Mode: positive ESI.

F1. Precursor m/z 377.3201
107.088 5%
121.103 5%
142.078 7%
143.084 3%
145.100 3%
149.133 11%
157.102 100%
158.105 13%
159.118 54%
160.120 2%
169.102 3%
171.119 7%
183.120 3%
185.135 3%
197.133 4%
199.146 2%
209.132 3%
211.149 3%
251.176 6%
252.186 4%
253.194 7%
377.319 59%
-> Likely formula C28H44O2 ([M+H-2H2O]+, ion C28H41+). This scan alone may not settle the call. Estimated probability 0.73. Elutes at 7.2 min.
Assigned peaks: 377.319: C28H41+ precursor; 197.133: C15H17+ loss of C13H24; 159.118: C12H15+; 157.102: C12H13+; 149.133: C11H17+
Ranked candidates: 1alpha-hydroxyvitamin D2, C=C1C(=CC=C2CCCC3(C)C2CCC3C(C)C=CC(C)C(C)C)CC(O)CC1O as [M+H-2H2O]+ (34%); Cc1c2c(cc3c1CCC1(C)C3CCC1C(C)C=CC(C)C(C)C)CCC=C2 as [M+H]+ (4%); not listed (62%)

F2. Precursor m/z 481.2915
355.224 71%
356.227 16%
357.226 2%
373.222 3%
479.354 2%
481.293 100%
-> Likely formula C28H42O5 ([M+Na]+, ion C28H42NaO5+). This scan alone may not settle the call. Estimated probability 0.78. Elutes at 7.3 min.
Assigned peaks: 481.293: C28H42NaO5+ precursor; 355.224: C21H32NaO3+ loss of C7H10O2
Ranked candidates for C28H42O5 [M+Na]+: Chaxine B, CC(C)C(C)C=CC(C)C1CCC2C(=CC(=O)OC3(C)CCC(O)CC3=O)C(=O)CCC21C (30%); CC(C)C(C)C=CC(C)C1CCC2C(=CC(=O)OC3CCC(C)(O)C(=O)C3)C(=O)CCC21C (3%); not listed (67%)

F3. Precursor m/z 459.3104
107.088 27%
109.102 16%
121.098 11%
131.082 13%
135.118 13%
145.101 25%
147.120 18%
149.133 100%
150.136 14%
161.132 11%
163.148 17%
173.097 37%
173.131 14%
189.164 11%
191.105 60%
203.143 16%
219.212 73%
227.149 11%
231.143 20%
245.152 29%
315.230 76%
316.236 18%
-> Ion formula C28H43O5+; adduct and structure open. This scan alone may not settle the call. Elutes at 7.3 min.

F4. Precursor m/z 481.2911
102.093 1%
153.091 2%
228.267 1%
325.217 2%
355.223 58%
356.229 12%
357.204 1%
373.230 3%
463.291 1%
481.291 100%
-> Likely formula C28H42O5 ([M+Na]+, ion C28H42NaO5+). Likely class: Prenol lipids. Estimated probability 0.80. Elutes at 7.3 min.
Assigned peaks: 481.291: C28H42NaO5+ precursor; 355.223: C21H32NaO3+ loss of C7H10O2; 325.217: C22H29O2+ loss of C6H13NaO3
Ranked candidates for C28H42O5 [M+Na]+: Chaxine B, CC(C)C(C)C=CC(C)C1CCC2C(=CC(=O)OC3(C)CCC(O)CC3=O)C(=O)CCC21C (41%); CC(C)C(C)C=CC(C)C1CCC2C(=CC(=O)OC3CCC(C)(O)C(=O)C3)C(=O)CCC21C (4%); not listed (55%)

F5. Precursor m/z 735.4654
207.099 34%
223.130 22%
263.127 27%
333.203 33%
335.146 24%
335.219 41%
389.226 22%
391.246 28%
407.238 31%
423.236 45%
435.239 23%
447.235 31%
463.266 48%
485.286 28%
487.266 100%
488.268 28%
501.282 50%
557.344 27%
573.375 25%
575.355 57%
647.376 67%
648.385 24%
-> Tentative composition C39H68NaO11+. Estimated probability 0.51. Elutes at 7.4 min.
Assigned peaks: 648.385: C34H57NaO10+•; 647.376: C34H56NaO10+ loss of C5H12O; 575.355: C31H52NaO8+ loss of C8H16O3; 573.375: C32H54NaO7+ loss of C7H14O4; 557.344: C31H50NaO7+ loss of C8H18O4; 501.282: C27H42NaO7+; 487.266: C26H40NaO7+; 485.286: C27H42NaO6+; 463.266: C24H40NaO7+; 447.235: C23H36NaO7+; 435.239: C24H35O7+; 423.236: C21H36NaO7+; 391.246: C21H36NaO5+; 335.219: C18H32NaO4+; 335.146: C16H24NaO6+; 333.203: C18H30NaO4+; 263.127: C13H20NaO4+; 223.130: C11H20NaO3+; 207.099: C10H16NaO3+

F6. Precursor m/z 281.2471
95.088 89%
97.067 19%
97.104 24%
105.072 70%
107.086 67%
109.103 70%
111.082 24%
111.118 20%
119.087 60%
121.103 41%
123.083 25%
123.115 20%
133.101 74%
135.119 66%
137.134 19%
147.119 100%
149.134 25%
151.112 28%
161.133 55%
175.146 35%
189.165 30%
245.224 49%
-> Ion formula C18H33O2+; adduct and structure open. This scan alone may not settle the call. Some main peaks are unassigned, so the spectrum may be mixed. Elutes at 7.4 min.

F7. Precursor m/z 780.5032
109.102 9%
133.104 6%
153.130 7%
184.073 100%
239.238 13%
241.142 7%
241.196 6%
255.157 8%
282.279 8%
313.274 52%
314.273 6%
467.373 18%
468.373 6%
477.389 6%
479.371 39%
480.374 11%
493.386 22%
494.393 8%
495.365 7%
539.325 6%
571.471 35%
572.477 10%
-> Low-mass fragments fit 109.102 C8H13+. No formula scored well. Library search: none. Elutes at 7.4 min.

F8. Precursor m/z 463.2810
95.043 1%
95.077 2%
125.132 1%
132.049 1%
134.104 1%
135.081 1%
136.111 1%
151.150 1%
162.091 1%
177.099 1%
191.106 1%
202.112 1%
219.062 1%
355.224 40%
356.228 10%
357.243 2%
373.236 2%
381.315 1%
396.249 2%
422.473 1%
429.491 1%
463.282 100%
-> Tentative composition C28H40NaO4+. This scan alone may not settle the call. Estimated probability 0.78. Elutes at 7.8 min.
Assigned peaks: 463.282: C28H40NaO4+ precursor; 355.224: C21H32NaO3+ loss of C7H8O
Ranked candidates for C28H40O4 [M+Na]+: Jiangxienone, CC(C)C(C)C=CC(C)C1CCC2C(=CC(=O)OC3(C)CCC=CC3=O)C(=O)CCC21C (22%); not listed (78%)

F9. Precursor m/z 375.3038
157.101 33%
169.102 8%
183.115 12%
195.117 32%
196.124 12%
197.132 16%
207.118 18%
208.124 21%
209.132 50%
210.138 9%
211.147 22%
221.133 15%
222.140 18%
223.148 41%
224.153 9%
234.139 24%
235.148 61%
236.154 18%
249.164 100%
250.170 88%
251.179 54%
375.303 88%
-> Tentative composition C28H39+. This scan alone may not settle the call. Estimated probability 0.89. Elutes at 7.9 min.
Assigned peaks: 375.303: C28H39+ precursor; 251.179: C19H23+ loss of C9H16; 249.164: C19H21+ loss of C9H18; 235.148: C18H19+ loss of C10H20; 223.148: C17H19+ loss of C11H20; 222.140: C17H18+•; 221.133: C17H17+ loss of C11H22; 209.132: C16H17+ loss of C12H22; 207.118: C16H15+ loss of C12H24; 197.132: C15H17+ loss of C13H22; 196.124: C15H16+•; 195.117: C15H15+ loss of C13H24; 169.102: C13H13+; 157.101: C12H13+

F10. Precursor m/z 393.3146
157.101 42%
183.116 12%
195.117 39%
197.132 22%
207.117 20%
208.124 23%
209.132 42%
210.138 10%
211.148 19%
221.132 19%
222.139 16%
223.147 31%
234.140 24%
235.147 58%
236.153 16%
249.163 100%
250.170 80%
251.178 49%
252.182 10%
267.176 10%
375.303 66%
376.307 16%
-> Tentative composition C28H41O+. Estimated probability 0.86. Elutes at 8.0 min.
Assigned peaks: 267.176: C19H23O+ loss of C9H18; 249.163: C19H21+ loss of C9H20O; 235.147: C18H19+ loss of C10H22O; 234.140: C18H18+•; 221.132: C17H17+ loss of C11H24O; 211.148: C16H19+ loss of C12H22O; 208.124: C16H16+•; 207.117: C16H15+ loss of C12H26O; 197.132: C15H17+ loss of C13H24O; 195.117: C15H15+ loss of C13H26O; 183.116: C14H15+; 157.101: C12H13+

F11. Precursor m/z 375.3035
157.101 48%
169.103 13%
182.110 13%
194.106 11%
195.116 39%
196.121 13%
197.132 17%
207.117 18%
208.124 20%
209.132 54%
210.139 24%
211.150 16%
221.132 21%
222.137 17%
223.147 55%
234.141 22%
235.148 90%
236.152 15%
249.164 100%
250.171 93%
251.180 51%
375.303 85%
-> Ion formula C28H39+; adduct and structure open. This scan alone may not settle the call. Estimated probability 0.90. Elutes at 8.0 min.
Assigned peaks: 375.303: C28H39+ precursor; 251.180: C19H23+ loss of C9H16; 250.171: C19H22+•; 249.164: C19H21+ loss of C9H18; 235.148: C18H19+ loss of C10H20; 234.141: C18H18+•; 223.147: C17H19+ loss of C11H20; 221.132: C17H17+ loss of C11H22; 211.150: C16H19+ loss of C12H20; 208.124: C16H16+•; 207.117: C16H15+ loss of C12H24; 197.132: C15H17+ loss of C13H22; 195.116: C15H15+ loss of C13H24; 182.110: C14H14+•; 169.103: C13H13+; 157.101: C12H13+

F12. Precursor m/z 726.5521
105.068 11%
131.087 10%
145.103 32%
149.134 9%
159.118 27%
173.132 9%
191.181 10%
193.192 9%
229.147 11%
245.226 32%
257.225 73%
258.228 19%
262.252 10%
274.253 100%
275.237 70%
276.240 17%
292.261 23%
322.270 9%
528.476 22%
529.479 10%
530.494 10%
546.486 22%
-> Likely formula C41H75NO9 ([M+H]+, ion C41H76NO9+). Likely class: Sphingolipids. Estimated probability 0.93. Elutes at 8.0 min.
Assigned peaks: 530.494: C35H64NO2+ loss of C6H12O7; 275.237: C19H31O+; 274.253: C19H32N+; 229.147: C15H19NO+•; 191.181: C14H23+; 173.132: C13H17+; 159.118: C12H15+

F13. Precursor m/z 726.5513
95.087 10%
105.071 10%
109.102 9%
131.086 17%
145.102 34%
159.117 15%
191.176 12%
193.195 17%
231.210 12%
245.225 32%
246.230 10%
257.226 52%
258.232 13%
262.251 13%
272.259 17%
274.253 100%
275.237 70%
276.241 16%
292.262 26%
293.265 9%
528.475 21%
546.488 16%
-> Likely formula C41H75NO9 ([M+H]+, ion C41H76NO9+). Likely class: Sphingolipids. Estimated probability 0.96. Elutes at 8.0 min.
Assigned peaks: 546.488: C35H64NO3+ loss of C6H12O6; 275.237: C19H31O+; 274.253: C19H32N+; 272.259: C16H34NO2+; 257.226: C19H29+; 193.195: C14H25+; 159.117: C12H15+; 145.102: C11H13+; 131.086: C10H11+; 109.102: C8H13+; 105.071: C8H9+

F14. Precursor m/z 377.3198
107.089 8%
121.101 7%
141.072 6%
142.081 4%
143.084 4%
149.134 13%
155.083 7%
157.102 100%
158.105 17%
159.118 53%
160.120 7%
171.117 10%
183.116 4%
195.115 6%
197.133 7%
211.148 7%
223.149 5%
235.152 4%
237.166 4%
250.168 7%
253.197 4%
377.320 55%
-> Tentative composition C28H41+. Estimated probability 0.75. Elutes at 8.0 min.
Assigned peaks: 377.320: C28H41+ precursor; 223.149: C17H19+ loss of C11H22; 211.148: C16H19+ loss of C12H22; 197.133: C15H17+ loss of C13H24; 171.117: C13H15+; 159.118: C12H15+; 157.102: C12H13+; 121.101: C9H13+

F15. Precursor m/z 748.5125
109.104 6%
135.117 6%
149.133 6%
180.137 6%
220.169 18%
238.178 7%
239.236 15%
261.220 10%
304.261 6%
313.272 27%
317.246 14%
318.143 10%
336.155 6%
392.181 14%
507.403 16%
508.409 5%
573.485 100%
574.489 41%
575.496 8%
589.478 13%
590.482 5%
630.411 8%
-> Likely formula C39H74NO10P ([M+H]+, ion C39H75NO10P+). Elutes at 8.2 min.

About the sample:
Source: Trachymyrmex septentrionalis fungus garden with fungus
MS platform: maXis
Method: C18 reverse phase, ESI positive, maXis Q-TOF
Strain: JKS1884
Extract: dichloromethane-methanol 2:1
Material: fungus garden
Data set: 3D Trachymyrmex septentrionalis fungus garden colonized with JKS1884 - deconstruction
